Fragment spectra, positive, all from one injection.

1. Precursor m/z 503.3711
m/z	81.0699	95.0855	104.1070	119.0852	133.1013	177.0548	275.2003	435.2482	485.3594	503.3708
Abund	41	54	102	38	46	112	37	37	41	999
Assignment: Ion formula C31H51O5+; adduct and structure open. A better scan would help confirm this. RT = 301 s.
Annotated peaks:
81.0699: C6H9+
95.0855: C7H11+
119.0852: C9H11+
133.1013: C10H13+
177.0548: C10H9O3+
275.2003: C18H27O2+
485.3594: C31H49O4+ (H2O lost)
503.3708: C31H51O5+ (precursor)

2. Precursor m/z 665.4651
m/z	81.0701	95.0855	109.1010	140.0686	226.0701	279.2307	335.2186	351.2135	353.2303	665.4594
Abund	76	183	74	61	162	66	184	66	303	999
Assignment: Fragments with one fitting formula: 109.1010 C8H13+, 95.0855 C7H11+, 81.0701 C6H9+. No confident formula. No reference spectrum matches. RT = 302 s

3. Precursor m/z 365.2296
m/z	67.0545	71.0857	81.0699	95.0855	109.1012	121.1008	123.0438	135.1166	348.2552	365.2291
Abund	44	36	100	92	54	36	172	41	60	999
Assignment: Fragments with one fitting formula: 135.1166 C10H15+, 109.1012 C8H13+, 95.0855 C7H11+, 81.0699 C6H9+, 71.0857 C5H11+, 67.0545 C5H7+. No confident formula. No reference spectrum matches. RT = 305 s

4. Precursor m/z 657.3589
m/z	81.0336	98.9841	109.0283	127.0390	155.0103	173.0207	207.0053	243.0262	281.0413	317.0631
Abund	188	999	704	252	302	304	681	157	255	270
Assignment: Tentative formulas, best first: C35H54NaO10+ 0.12. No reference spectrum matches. RT = 306 s

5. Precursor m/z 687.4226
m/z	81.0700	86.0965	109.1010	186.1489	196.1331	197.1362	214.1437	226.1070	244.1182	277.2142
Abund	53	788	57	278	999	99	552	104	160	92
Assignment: Fragments with one fitting formula: 109.1010 C8H13+, 86.0965 C5H12N+, 81.0700 C6H9+. No confident formula. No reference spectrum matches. RT = 305 s

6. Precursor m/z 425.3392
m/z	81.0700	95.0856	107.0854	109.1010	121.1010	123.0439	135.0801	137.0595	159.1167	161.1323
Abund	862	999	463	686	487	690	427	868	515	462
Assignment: Best ion formula, uncertain: C29H45O2+. RT = 302 s.
Annotated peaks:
81.0700: C6H9+
95.0856: C7H11+
107.0854: C8H11+
109.1010: C8H13+
123.0439: C7H7O2+
135.0801: C9H11O+
137.0595: C8H9O2+
159.1167: C12H15+
161.1323: C12H17+

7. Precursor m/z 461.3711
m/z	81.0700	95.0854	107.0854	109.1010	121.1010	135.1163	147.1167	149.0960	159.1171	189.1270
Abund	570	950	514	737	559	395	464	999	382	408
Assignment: Fragments with one fitting formula: 159.1171 C12H15+, 147.1167 C11H15+, 135.1163 C10H15+, 109.1010 C8H13+, 107.0854 C8H11+, 95.0854 C7H11+, 81.0700 C6H9+. Tentative formulas, best first: C28H49N2O3+ 0.24. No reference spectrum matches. RT = 307 s

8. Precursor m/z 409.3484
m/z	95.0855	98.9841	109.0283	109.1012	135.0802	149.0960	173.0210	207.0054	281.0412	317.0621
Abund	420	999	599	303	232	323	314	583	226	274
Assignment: Best ion formula, uncertain: C29H45O+. A better scan would help confirm this. RT = 305 s.
Annotated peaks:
95.0855: C7H11+
109.1012: C8H13+
135.0802: C9H11O+
149.0960: C10H13O+

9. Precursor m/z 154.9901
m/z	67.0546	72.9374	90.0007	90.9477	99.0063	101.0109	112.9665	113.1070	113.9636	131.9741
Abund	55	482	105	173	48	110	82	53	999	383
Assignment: Reads as inorganic or metal-containing ion. RT = 306 s

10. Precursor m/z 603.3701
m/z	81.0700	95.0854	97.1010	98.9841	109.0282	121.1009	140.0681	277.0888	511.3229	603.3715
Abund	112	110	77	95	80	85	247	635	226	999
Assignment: Fragments with one fitting formula: 97.1010 C7H13+, 95.0854 C7H11+, 81.0700 C6H9+. No confident formula. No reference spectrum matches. RT = 305 s

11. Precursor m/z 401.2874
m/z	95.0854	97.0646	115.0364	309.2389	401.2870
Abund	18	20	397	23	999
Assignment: Ion C20H42NaO6+, likely [M+Na]+ of C20H42O6; structure open. RT = 307 s.
Annotated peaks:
95.0854: C7H11+
97.0646: C6H9O+
115.0364: C3H8NaO3+
309.2389: C17H34NaO3+ (C3H8O3 lost)
401.2870: C20H42NaO6+ (precursor)

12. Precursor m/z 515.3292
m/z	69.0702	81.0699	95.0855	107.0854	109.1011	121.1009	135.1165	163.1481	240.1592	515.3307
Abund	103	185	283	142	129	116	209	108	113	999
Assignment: Fragments with one fitting formula: 163.1481 C12H19+, 135.1165 C10H15+, 109.1011 C8H13+, 107.0854 C8H11+, 95.0855 C7H11+, 81.0699 C6H9+, 69.0702 C5H9+. Tentative formulas, best first: C30H47N2O3S+ 0.13. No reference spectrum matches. RT = 303 s

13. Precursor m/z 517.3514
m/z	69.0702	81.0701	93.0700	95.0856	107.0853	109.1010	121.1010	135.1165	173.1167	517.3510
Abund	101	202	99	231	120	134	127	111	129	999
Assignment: Best ion formula, uncertain: C31H49O6+. A better scan would help confirm this. RT = 302 s.
Annotated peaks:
69.0702: C5H9+
81.0701: C6H9+
93.0700: C7H9+
95.0856: C7H11+
107.0853: C8H11+
109.1010: C8H13+
135.1165: C10H15+
173.1167: C9H17O3+
517.3510: C31H49O6+ (precursor)

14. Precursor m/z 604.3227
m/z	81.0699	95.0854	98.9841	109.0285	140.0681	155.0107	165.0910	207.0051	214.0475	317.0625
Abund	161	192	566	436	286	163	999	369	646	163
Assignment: Ion C34H47NNaO7+, likely [M+Na]+ of C34H47NO7; structure open. A better scan would help confirm this. RT = 301 s.
Annotated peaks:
81.0699: C6H9+
95.0854: C7H11+
109.0285: C6H5O2+
140.0681: C5H11NNaO2+
165.0910: C10H13O2+
214.0475: C10H9NNaO3+
317.0625: C14H14NaO7+
Structure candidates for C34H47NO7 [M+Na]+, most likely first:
CC(CCC(=O)O)C1CCC2C3C(O)CC4CC(OC(=O)CC5C(=O)Nc6ccccc65)CCC4(C)C3CC(O)C12C (in silico) 0.14
something else 0.86

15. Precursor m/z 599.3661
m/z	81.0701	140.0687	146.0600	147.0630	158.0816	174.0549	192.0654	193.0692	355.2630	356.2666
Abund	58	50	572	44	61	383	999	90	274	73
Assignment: Best ion formula, uncertain: C34H51N2O7+. RT = 301 s.
Annotated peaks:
81.0701: C6H9+
146.0600: C9H8NO+
158.0816: C7H12NO3+
174.0549: C10H8NO2+
192.0654: C10H10NO3+
355.2630: C24H35O2+
Structure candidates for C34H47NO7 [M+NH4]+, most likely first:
CC(CCC(=O)O)C1CCC2C3C(O)CC4CC(OC(=O)CC5C(=O)Nc6ccccc65)CCC4(C)C3CC(O)C12C (in silico) 0.17
something else 0.83

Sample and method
Organism: Mus musculus
Acquired on: Q Exactive
Run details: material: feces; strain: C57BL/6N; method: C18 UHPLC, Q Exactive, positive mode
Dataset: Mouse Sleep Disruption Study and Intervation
